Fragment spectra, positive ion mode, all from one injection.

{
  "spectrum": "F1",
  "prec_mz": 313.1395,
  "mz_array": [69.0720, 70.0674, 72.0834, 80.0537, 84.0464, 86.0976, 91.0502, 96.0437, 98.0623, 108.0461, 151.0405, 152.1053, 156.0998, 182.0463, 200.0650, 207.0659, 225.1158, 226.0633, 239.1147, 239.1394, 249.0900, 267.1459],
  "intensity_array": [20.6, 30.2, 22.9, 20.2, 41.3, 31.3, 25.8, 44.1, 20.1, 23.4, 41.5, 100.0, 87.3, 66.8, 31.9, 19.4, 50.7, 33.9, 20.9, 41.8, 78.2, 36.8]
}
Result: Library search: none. Formula: undetermined. Precursor loses C2H2O3 to 239.1394. Small ions: 86.0976 C5H12N+. Observed at 511 s.

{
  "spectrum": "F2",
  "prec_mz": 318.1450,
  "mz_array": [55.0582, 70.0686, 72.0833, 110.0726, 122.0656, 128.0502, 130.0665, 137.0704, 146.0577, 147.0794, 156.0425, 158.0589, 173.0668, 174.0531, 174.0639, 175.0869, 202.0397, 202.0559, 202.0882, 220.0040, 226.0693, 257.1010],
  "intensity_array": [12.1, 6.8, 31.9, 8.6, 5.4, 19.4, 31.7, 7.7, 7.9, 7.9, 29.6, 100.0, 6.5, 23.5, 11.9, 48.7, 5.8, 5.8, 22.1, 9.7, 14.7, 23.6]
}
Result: Best ion formula, uncertain: C16H20N3O4+. A better scan would help confirm this. Observed at 511 s.

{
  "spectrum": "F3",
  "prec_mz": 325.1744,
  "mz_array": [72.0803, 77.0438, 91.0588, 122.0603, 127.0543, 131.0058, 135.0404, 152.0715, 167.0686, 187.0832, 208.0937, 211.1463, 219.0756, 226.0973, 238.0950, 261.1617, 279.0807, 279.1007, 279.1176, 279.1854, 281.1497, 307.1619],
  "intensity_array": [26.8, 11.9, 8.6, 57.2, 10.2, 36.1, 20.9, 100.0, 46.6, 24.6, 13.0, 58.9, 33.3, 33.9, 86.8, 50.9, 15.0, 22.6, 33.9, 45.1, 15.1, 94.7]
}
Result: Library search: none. Formula: undetermined. Small ions: 152.0715 C8H10NO2+, 127.0543 C10H7+, 72.0803 C4H10N+. Observed at 511 s.

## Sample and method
Source given for the study: vinegar
Mass spectrometer: Agilent 5977B,  TripleTOF5600
Run details: material: commercial vinegar
Study: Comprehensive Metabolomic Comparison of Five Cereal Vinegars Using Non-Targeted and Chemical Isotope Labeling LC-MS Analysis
Tags: GC-MS, LC-MS
